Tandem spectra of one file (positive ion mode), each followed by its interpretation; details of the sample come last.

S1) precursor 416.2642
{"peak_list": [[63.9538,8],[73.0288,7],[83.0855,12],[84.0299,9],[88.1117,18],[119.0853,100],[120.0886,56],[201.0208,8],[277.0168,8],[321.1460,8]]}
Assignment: By mass alone: 119.0853 C9H11+, 88.1117 C5H14N+, 83.0855 C6H11+. The spectrum may be mixed. RT = 99 s Collision energy 30.

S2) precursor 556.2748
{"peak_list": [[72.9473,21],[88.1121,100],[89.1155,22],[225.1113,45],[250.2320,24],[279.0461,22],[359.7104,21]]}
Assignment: Tentative composition C27H42NO11+. Class: Carboxylic acids and derivatives. This scan alone may not settle the call. The spectrum may be mixed. RT = 99 s Collision energy 30.
Peaks:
225.1113 C12H17O4+

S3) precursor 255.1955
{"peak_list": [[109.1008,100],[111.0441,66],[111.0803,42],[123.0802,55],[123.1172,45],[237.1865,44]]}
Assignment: Ion C15H27O3+, likely [M+H]+ of C15H26O3; structure open. The spectrum may be mixed. RT = 101 s Collision energy 30.
Peaks:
109.1008 C8H13+ (C7H14O3 lost)
111.0441 C6H7O2+ (C9H20O lost)
111.0803 C7H11O+ (C8H16O2 lost)
123.0802 C8H11O+ (C7H16O2 lost)
123.1172 C9H15+ (C6H12O3 lost)

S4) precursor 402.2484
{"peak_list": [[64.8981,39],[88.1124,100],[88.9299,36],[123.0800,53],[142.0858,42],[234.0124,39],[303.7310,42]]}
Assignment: Tentative composition C20H36NO7+. This scan alone may not settle the call. The spectrum may be mixed. RT = 99 s Collision energy 30.
Peaks:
88.1124 C5H14N+
123.0800 C8H11O+
142.0858 C7H12NO2+

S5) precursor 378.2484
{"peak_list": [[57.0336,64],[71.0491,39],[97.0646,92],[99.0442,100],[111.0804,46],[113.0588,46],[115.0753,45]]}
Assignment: Ion C18H36NO7+, likely [M+NH4]+ of C18H32O7; structure open. The spectrum may be mixed. RT = 101 s Collision energy 30.
Peaks:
57.0336 C3H5O+
71.0491 C4H7O+
97.0646 C6H9O+
99.0442 C5H7O2+
111.0804 C7H11O+
113.0588 C6H9O2+
115.0753 C6H11O2+

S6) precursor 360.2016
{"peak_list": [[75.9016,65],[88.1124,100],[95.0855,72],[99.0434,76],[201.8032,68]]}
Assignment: Tentative composition C17H30NO7+. The spectrum may be mixed. RT = 99 s Collision energy 30.
Peaks:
88.1124 C5H14N+
95.0855 C7H11+
99.0434 C5H7O2+

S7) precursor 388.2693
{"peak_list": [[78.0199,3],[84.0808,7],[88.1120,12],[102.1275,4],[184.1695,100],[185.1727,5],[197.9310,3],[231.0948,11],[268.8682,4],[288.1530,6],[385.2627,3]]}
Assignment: Tentative composition C20H38NO6+. This scan alone may not settle the call. The spectrum may be mixed. RT = 100 s Collision energy 30.
Peaks:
84.0808 C5H10N+
88.1120 C5H14N+
102.1275 C6H16N+
184.1695 C11H22NO+

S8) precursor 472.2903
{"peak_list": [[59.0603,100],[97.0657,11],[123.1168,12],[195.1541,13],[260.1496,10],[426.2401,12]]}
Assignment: By mass alone: 123.1168 C9H15+, 59.0603 C2H7N2+. RT = 99 s Collision energy 30.

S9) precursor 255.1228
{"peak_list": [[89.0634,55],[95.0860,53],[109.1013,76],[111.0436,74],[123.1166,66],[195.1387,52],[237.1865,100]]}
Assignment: Tentative composition C13H19O5+. This scan alone may not settle the call. The spectrum may be mixed. RT = 99 s Collision energy 30.
Peaks:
95.0860 C7H11+ (C6H8O5 lost)
109.1013 C8H13+ (C5H6O5 lost)
111.0436 C6H7O2+ (C7H12O3 lost)
123.1166 C9H15+ (C4H4O5 lost)

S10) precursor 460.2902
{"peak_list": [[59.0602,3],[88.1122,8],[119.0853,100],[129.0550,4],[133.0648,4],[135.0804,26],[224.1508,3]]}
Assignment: By mass alone: 135.0804 C9H11O+, 119.0853 C9H11+, 88.1122 C5H14N+. The spectrum may be mixed. RT = 101 s Collision energy 30.

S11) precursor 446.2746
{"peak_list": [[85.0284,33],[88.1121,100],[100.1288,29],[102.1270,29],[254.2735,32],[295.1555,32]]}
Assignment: Ion C22H40NO8+, likely [M+H]+ of C22H39NO8; structure open. Class: Fatty Acyls. This scan alone may not settle the call. The spectrum may be mixed. RT = 101 s Collision energy 30.
Peaks:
85.0284 C4H5O2+
88.1121 C5H14N+
102.1270 C6H16N+

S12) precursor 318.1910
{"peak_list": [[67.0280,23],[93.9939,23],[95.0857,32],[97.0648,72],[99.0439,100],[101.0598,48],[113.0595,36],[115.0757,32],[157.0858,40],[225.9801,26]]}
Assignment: Ion C15H28NO6+, likely [M+NH4]+ of C15H24O6; structure open. RT = 100 s Collision energy 30.
Peaks:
95.0857 C7H11+
97.0648 C6H9O+
99.0439 C5H7O2+
101.0598 C5H9O2+
113.0595 C6H9O2+
115.0757 C6H11O2+
157.0858 C8H13O3+ (C7H15NO3 lost)

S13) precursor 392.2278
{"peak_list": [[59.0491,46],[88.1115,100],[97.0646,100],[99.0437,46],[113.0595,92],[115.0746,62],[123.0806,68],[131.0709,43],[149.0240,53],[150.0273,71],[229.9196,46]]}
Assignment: Tentative composition C18H34NO8+. RT = 100 s Collision energy 30.
Peaks:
59.0491 C3H7O+
97.0646 C6H9O+
99.0437 C5H7O2+
113.0595 C6H9O2+
115.0746 C6H11O2+
123.0806 C8H11O+
131.0709 C6H11O3+
149.0240 C8H5O3+

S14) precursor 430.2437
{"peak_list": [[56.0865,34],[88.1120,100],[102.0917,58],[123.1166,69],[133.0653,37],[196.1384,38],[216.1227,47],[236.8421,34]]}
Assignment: Tentative composition C21H36NO8+. This scan alone may not settle the call. The spectrum may be mixed. RT = 101 s Collision energy 30.
Peaks:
123.1166 C9H15+
133.0653 C9H9O+
216.1227 C10H18NO4+

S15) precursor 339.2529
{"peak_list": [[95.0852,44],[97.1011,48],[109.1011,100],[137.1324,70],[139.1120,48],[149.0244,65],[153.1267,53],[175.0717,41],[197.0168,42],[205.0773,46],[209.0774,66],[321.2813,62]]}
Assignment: Tentative composition C20H35O4+. The spectrum may be mixed. RT = 101 s Collision energy 30.
Peaks:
95.0852 C7H11+
97.1011 C7H13+
109.1011 C8H13+
137.1324 C10H17+
139.1120 C9H15O+
153.1267 C10H17O+ (C10H18O3 lost)

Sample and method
Organism: Caenorhabditis elegans
Mass spectrometer: Thermo Orbitrap ID-X Tribrid
Material: whole worms (day 1 adults)
Method: positive mode lipidomics, C18
Genotype: osm-8(dr170) mutant
Time: day 1 adult
Medium: NGM plates with OP50, 51 mM NaCl
Sample: sample source: C.Elegans tissue
Data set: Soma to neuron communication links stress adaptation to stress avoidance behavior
